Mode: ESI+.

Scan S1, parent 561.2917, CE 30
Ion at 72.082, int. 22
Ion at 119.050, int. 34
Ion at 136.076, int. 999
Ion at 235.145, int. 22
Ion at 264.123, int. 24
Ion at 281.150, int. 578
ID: Likely Tyrosyl-Valine, CC(C)C(NC(=O)C(N)Cc1ccc(O)cc1)C(=O)O or a close isomer (C14H20N2O4, [2M+H]+). Another ion of the same compound would help confirm this.

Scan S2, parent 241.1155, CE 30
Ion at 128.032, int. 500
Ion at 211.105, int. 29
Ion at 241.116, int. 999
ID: Ion C9H18N2NaO4+, likely [M+Na]+ of C9H18N2O4; structure open.

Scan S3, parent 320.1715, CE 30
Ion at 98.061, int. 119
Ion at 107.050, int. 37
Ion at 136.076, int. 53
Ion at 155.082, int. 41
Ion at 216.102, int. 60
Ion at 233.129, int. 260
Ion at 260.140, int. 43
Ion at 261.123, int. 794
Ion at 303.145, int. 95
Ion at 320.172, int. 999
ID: Mass differences fit NH3 to 303.145. Likely N=C(N)NCCCC1NC(=O)C(Cc2ccc(O)cc2)NC1=O or a close isomer (C15H21N5O3, [M+H]+).
Chance of each structure for C15H21N5O3 [M+H]+: N=C(N)NCCCC1NC(=O)C(Cc2ccc(O)cc2)NC1=O 72%; none of these 28%

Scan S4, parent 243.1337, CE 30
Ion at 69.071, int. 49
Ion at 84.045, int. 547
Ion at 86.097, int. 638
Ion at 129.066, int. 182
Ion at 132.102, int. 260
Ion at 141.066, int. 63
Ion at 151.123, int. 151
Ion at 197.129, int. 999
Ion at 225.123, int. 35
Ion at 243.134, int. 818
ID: Mass differences fit CH2O2 to 197.129. Ion C11H19N2O4+, likely [M+H]+ of C11H18N2O4; structure open.
Chance of each structure for C11H18N2O4 [M+H]+: 3-(5-butan-2-yl-3,6-dioxopiperazin-2-yl)propanoic acid, CCC(C)C1NC(=O)C(CCC(=O)O)NC1=O 7%; PyroglutamylIsoleucine, CCC(C)C(NC(=O)C1CCC(=O)N1)C(=O)O 6%; Pyroglutamylleucine, CC(C)CC(NC(=O)C1CCC(=O)N1)C(=O)O 5%; none of these 82%

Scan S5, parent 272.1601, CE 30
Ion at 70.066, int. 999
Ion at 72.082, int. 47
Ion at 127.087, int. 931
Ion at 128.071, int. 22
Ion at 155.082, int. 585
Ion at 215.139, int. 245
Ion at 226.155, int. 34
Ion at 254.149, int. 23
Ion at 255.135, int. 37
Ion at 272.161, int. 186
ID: [M+H]+ of C12H21N3O4; a weak lead is Gly-Pro-Val, CC(C)C(NC(=O)C1CCCN1C(=O)CN)C(=O)O or something close to it.
Chance of each structure for C12H21N3O4 [M+H]+: Gly-Pro-Val, CC(C)C(NC(=O)C1CCCN1C(=O)CN)C(=O)O 68%; none of these 32%

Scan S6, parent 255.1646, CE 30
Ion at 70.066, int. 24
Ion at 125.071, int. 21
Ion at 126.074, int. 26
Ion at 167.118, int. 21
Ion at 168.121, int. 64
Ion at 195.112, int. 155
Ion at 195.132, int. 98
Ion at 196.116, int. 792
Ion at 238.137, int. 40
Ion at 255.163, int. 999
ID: Ion formula C11H20N5O2+; adduct and structure open. What was isolated is the M+1 isotope of that ion.

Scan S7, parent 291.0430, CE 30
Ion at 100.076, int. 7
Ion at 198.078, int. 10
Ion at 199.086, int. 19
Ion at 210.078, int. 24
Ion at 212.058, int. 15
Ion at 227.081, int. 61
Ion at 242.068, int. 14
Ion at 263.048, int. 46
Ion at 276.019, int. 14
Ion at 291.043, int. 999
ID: Mass differences fit CO to 263.048.

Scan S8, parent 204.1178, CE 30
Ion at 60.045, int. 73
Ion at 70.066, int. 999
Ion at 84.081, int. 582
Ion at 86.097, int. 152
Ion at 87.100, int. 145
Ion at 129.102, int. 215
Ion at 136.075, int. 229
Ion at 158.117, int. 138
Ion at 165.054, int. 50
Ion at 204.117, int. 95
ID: Fragments with one fitting formula: 86.097 C5H12N+, 84.081 C5H10N+, 70.066 C4H8N+.

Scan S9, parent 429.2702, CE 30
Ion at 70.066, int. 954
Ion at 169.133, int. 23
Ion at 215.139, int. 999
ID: Ion formula probably C20H37N4O6+.

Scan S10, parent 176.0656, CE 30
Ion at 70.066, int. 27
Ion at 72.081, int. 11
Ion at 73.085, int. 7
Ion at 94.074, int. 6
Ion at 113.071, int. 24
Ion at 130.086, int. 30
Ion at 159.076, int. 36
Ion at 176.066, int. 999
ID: Fragments with one fitting formula: 113.071 C5H9N2O+.

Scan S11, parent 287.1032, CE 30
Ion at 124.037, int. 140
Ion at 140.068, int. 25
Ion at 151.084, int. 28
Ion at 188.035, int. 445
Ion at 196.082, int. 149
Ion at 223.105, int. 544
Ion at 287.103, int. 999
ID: Ion C10H20N2NaO4S+, likely [M+Na]+ of C10H20N2O4S; structure open. Likely class: Carboxylic acids and derivatives.
Chance of each structure for C10H20N2O4S [M+Na]+: CC(C)C(N)C(=O)NC(CC[S+](C)[O-])C(=O)O 28%; CC(C)C(NC(=O)C(N)CCS(C)=O)C(=O)O (in silico) 7%; none of these 65%

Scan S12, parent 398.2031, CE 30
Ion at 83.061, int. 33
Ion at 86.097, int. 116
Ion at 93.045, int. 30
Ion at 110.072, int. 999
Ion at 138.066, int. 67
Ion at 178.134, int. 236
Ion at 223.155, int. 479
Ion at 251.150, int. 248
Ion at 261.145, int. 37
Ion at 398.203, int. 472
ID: [M+H]+ of C17H27N5O6; a weak lead is CCC(C)C(NC(=O)C(N)Cc1cnc[nH]1)C(=O)NC(CCC(=O)O)C(=O)O or something close to it. Likely class: Polypeptides.
Chance of each structure for C17H27N5O6 [M+H]+: CCC(C)C(NC(=O)C(N)Cc1cnc[nH]1)C(=O)NC(CCC(=O)O)C(=O)O 40%; CC(C)CC(NC(=O)C(N)Cc1cnc[nH]1)C(=O)NC(CCC(=O)O)C(=O)O 8%; none of these 52%

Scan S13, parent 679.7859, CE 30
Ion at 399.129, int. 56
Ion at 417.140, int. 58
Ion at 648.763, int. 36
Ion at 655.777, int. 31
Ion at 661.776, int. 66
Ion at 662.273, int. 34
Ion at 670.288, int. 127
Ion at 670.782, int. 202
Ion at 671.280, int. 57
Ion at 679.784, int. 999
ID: No annotation.

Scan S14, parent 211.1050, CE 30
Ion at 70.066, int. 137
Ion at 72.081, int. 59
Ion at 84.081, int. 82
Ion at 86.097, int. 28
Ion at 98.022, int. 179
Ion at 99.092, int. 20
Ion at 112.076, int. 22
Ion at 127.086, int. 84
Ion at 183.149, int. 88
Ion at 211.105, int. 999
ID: Ion formula probably C8H16N2NaO3+. This spectrum alone may not be enough to confirm it.

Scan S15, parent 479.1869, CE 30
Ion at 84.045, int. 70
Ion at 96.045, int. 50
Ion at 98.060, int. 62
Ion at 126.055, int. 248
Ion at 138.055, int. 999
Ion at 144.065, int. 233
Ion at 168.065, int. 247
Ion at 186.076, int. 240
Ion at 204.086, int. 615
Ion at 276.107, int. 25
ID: Likely (NAG)(NAM)-None, CC(=O)NC1C(OC2C(CO)OC(O)C(NC(C)=O)C2OC(C)C(=O)O)OC(CO)C(O)C1O or a close isomer (C19H32N2O13, [M+H-H2O]+). Likely class: Organooxygen compounds.
Chance of each structure: (NAG)(NAM)-None, CC(=O)NC1C(OC2C(CO)OC(O)C(NC(C)=O)C2OC(C)C(=O)O)OC(CO)C(O)C1O as [M+H-H2O]+ 48%; (NAG)(anNAM)-None, CC(=O)NC1C(OC2C3COC(O3)C(NC(C)=O)C2OC(C)C(=O)O)OC(CO)C(O)C1O as [M+H]+ 7%; beta-MurNAc-(1->4)-GlcpNAc, CC(=O)NC1C(O)OC(CO)C(OC2OC(CO)C(O)C(OC(C)C(=O)O)C2NC(C)=O)C1O as [M+H-H2O]+ 7%; CC(=O)NC1C(OC(=O)C(C)OC2C(O)C(CO)OC(O)C2NC(C)=O)OC(CO)C(O)C1O as [M+H-H2O]+ 3%; none of these 35%

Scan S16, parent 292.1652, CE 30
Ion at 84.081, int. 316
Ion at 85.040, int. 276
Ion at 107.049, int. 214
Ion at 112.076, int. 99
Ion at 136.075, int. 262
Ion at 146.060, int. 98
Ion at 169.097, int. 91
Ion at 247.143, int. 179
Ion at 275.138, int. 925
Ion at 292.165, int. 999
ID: Mass differences fit CH3NO to 247.143. Ion C15H22N3O3+, likely [M+H]+ of C15H21N3O3; structure open.

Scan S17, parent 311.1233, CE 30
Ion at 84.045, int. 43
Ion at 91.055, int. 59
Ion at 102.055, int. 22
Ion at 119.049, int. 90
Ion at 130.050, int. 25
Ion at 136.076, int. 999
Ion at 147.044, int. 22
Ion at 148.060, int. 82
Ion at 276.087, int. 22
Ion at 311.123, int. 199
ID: Likely tyrosylglutamic acid, NC(Cc1ccc(O)cc1)C(=O)NC(CCC(=O)O)C(=O)O or a close isomer (C14H18N2O6, [M+H]+). Likely class: Carboxylic acids and derivatives.
Chance of each structure for C14H18N2O6 [M+H]+: tyrosylglutamic acid, NC(Cc1ccc(O)cc1)C(=O)NC(CCC(=O)O)C(=O)O 76%; none of these 24%

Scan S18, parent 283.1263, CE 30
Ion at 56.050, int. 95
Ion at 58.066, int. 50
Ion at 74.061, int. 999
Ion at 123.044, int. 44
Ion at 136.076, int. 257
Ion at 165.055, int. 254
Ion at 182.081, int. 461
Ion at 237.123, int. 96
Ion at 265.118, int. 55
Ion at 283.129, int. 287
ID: Likely Leu-Glu, CC(C)CC(N)C(=O)NC(CCC(=O)O)C(=O)O or a close isomer (C11H20N2O5, [M+Na]+). Likely class: Carboxylic acids and derivatives. Another ion of the same compound would help confirm this.

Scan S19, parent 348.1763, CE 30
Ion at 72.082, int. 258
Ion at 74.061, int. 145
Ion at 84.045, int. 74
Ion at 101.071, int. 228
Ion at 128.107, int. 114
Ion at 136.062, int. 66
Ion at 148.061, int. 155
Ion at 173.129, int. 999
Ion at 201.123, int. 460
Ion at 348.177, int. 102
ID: [M+H]+ of C14H25N3O7; a weak lead is Thr-Val-Glu, CC(C)C(NC(=O)C(N)C(C)O)C(=O)NC(CCC(=O)O)C(=O)O or something close to it.
Chance of each structure for C14H25N3O7 [M+H]+: Thr-Val-Glu, CC(C)C(NC(=O)C(N)C(C)O)C(=O)NC(CCC(=O)O)C(=O)O 53%; none of these 47%

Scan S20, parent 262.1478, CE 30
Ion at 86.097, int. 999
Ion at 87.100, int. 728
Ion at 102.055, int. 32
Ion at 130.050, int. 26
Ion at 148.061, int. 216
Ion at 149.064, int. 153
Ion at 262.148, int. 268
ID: Likely Leu-Glu, CC(C)CC(N)C(=O)NC(CCC(=O)O)C(=O)O or a close isomer (C11H20N2O5, [M+H]+). What was isolated is the M+1 isotope of that ion.

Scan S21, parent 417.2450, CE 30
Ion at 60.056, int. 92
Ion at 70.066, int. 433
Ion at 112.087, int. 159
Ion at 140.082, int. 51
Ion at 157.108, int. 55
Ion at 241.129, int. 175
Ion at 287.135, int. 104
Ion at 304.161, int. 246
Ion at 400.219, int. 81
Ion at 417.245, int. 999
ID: Mass differences fit NH3 to 400.219. [M+H]+ of C17H32N6O6; a weak lead is Arg-Glu-Ile, CCC(C)C(NC(=O)C(CCC(=O)O)NC(=O)C(N)CCCN=C(N)N)C(=O)O or something close to it.
Chance of each structure for C17H32N6O6 [M+H]+: Arg-Glu-Ile, CCC(C)C(NC(=O)C(CCC(=O)O)NC(=O)C(N)CCCN=C(N)N)C(=O)O 18%; Arg-Glu-Leu, CC(C)CC(NC(=O)C(CCC(=O)O)NC(=O)C(N)CCCN=C(N)N)C(=O)O 11%; none of these 71%

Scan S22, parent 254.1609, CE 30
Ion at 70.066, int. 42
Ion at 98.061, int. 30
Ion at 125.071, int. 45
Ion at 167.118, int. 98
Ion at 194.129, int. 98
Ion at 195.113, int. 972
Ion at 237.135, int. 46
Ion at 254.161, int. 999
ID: [M+H]+ of C11H19N5O2; a weak lead is Verpacamide A, NC(N)=NCCCC1NC(=O)C2CCCN2C1=O or something close to it. Likely class: Carboxylic acids and derivatives.
Chance of each structure for C11H19N5O2 [M+H]+: Verpacamide A, NC(N)=NCCCC1NC(=O)C2CCCN2C1=O 60%; none of these 40%

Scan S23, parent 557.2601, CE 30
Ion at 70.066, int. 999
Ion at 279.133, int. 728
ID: Likely prolyltyrosine, O=C(O)C(Cc1ccc(O)cc1)NC(=O)C1CCCN1 or a close isomer (C14H18N2O4, [2M+H]+). Another ion of the same compound would help confirm this.

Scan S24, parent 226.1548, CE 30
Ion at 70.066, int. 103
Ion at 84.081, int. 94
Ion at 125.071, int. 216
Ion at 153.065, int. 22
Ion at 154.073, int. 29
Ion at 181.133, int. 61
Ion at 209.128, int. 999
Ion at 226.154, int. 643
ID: Mass differences fit NH3 to 209.128. Ion C11H20N3O2+, likely [M+H]+ of C11H19N3O2; structure open.
Chance of each structure for C11H19N3O2 [M+H]+: NCCCCC1NC(=O)C2CCCN2C1=O 30%; none of these 70%

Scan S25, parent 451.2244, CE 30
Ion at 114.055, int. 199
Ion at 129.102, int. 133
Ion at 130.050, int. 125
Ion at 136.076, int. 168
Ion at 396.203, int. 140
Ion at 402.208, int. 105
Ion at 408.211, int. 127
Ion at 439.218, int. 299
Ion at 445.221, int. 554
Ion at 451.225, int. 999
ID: Fragments with one fitting formula: 136.076 C8H10NO+, 130.050 C5H8NO3+, 129.102 C6H13N2O+, 114.055 C5H8NO2+.

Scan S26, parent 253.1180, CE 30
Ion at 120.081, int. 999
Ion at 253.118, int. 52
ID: Ion C12H17N2O4+, likely [M+H]+ of C12H16N2O4; structure open. Likely class: Carboxylic acids and derivatives.
Chance of each structure for C12H16N2O4 [M+H]+: H-Phe-Ser-OH, NC(Cc1ccccc1)C(=O)NC(CO)C(=O)O 42%; Ser-phe, NC(CO)C(=O)NC(Cc1ccccc1)C(=O)O 6%; 2-(2-aminoethoxycarbonylamino)-3-phenylpropanoic acid, NCCOC(=O)NC(Cc1ccccc1)C(=O)O 3%; none of these 49%

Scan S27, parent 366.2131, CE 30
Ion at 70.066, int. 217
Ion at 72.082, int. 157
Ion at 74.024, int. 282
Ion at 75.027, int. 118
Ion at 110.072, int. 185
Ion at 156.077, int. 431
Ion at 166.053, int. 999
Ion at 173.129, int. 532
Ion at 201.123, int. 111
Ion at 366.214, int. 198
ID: [M+H]+ of C17H27N5O4; a weak lead is CCC(C)C(NC(=O)C1CCCN1)C(=O)NC(Cc1cnc[nH]1)C(=O)O or something close to it.
Chance of each structure for C17H27N5O4 [M+H]+: CCC(C)C(NC(=O)C1CCCN1)C(=O)NC(Cc1cnc[nH]1)C(=O)O 18%; CC(C)CC(NC(=O)C1CCCN1)C(=O)NC(Cc1cnc[nH]1)C(=O)O 8%; none of these 74%

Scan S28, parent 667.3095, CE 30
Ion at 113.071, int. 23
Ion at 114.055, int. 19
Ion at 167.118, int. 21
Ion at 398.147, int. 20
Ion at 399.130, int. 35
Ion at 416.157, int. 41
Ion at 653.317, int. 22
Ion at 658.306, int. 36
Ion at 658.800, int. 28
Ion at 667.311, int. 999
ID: Fragments with one fitting formula: 167.118 C9H15N2O+, 114.055 C5H8NO2+, 113.071 C5H9N2O+.

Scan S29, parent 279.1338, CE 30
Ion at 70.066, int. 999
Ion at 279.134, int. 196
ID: Likely prolyltyrosine, O=C(O)C(Cc1ccc(O)cc1)NC(=O)C1CCCN1 or a close isomer (C14H18N2O4, [M+H]+).
Chance of each structure for C14H18N2O4 [M+H]+: prolyltyrosine, O=C(O)C(Cc1ccc(O)cc1)NC(=O)C1CCCN1 79%; none of these 21%

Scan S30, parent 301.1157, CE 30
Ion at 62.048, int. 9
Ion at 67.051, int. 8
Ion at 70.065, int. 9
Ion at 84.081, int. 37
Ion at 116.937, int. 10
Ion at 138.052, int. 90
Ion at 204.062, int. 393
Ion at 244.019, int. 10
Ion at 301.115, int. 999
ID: Ion formula C14H18N2NaO4+; adduct and structure open. Another ion of the same compound would help confirm this.

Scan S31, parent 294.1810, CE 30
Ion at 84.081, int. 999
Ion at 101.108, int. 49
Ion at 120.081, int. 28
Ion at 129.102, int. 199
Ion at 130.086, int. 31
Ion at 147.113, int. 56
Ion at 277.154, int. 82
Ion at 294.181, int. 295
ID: [M+H]+ of C15H23N3O3; a weak lead is Lysylphenylalanine, NCCCCC(N)C(=O)NC(Cc1ccccc1)C(=O)O or something close to it.
Chance of each structure for C15H23N3O3 [M+H]+: Lysylphenylalanine, NCCCCC(N)C(=O)NC(Cc1ccccc1)C(=O)O 59%; phenylalanyllysine, NCCCCC(NC(=O)C(N)Cc1ccccc1)C(=O)O 6%; none of these 35%

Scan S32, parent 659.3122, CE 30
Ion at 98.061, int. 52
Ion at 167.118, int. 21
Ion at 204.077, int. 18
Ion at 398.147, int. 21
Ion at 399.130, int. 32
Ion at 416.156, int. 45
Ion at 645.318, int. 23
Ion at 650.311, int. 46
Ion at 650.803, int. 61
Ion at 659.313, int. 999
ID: Fragments with one fitting formula: 167.118 C9H15N2O+, 98.061 C5H8NO+.

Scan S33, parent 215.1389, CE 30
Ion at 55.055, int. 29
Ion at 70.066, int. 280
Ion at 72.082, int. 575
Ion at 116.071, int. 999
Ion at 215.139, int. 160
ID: Likely Valylproline, CC(C)C(N)C(=O)N1CCCC1C(=O)O or a close isomer (C10H18N2O3, [M+H]+).
Chance of each structure for C10H18N2O3 [M+H]+: Valylproline, CC(C)C(N)C(=O)N1CCCC1C(=O)O 77%; none of these 23%

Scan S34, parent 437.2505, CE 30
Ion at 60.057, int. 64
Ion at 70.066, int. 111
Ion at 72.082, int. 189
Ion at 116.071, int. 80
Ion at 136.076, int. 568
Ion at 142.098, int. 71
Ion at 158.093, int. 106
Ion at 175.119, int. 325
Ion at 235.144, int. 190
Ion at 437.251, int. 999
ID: [M+H]+ of C20H32N6O5; a weak lead is Tyr-Val-Arg, CC(C)C(NC(=O)C(N)Cc1ccc(O)cc1)C(=O)NC(CCCN=C(N)N)C(=O)O or something close to it.
Chance of each structure for C20H32N6O5 [M+H]+: Tyr-Val-Arg, CC(C)C(NC(=O)C(N)Cc1ccc(O)cc1)C(=O)NC(CCCN=C(N)N)C(=O)O 24%; none of these 76%
